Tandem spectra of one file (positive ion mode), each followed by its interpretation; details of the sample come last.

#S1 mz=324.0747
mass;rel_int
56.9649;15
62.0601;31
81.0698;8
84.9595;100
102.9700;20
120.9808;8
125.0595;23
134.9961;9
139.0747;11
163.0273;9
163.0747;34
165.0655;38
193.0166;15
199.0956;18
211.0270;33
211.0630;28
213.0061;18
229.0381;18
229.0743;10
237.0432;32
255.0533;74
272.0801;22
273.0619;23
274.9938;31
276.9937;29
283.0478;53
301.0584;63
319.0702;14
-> Likely calcium adduct ion: CaC13H18NO6+. Confidence 0.64. tR 1.2 min.

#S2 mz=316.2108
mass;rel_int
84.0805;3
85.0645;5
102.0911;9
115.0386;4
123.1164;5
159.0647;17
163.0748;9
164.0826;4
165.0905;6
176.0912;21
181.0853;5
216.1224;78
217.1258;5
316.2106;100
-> [M+H]+ of C16H29NO5; best candidate, uncertain: COC(=O)CCC(=O)OCCN1C(C)(C)CC(O)CC1(C)C. Confidence 0.64. tR 1.2 min.
Possible structures for C16H29NO5 [M+H]+ (probability): COC(=O)CCC(=O)OCCN1C(C)(C)CC(O)CC1(C)C, p=64%; C=C(CC(=O)OC)OOCCN1C(C)(C)CC(O)CC1(C)C, p=6%; COC(=O)CCC(=O)OCCN1C(C)(C)CCC(O)C1(C)C, p=3%; none of these, p=27%

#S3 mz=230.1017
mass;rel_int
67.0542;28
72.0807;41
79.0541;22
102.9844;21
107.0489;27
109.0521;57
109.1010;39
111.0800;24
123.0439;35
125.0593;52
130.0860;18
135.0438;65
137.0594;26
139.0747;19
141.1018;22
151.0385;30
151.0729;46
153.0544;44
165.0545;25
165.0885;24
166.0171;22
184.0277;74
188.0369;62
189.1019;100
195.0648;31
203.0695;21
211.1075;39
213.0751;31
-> Mass differences fit NH3 to 213.0751, H2O + NH3 to 195.0648. The ion is C10H16NO5+. Confidence 0.99. tR 1.2 min.

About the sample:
Species: Alternaria
Mass spectrometer: Q Exactive
Study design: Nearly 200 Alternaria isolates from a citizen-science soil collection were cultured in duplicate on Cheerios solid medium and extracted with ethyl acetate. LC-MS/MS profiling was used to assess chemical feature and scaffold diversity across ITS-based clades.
Time: 3 weeks
Material: fungal culture extract
Extract: ethyl acetate
Method: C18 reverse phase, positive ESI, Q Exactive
Study: Chemical and Genetic Fungal Diversity
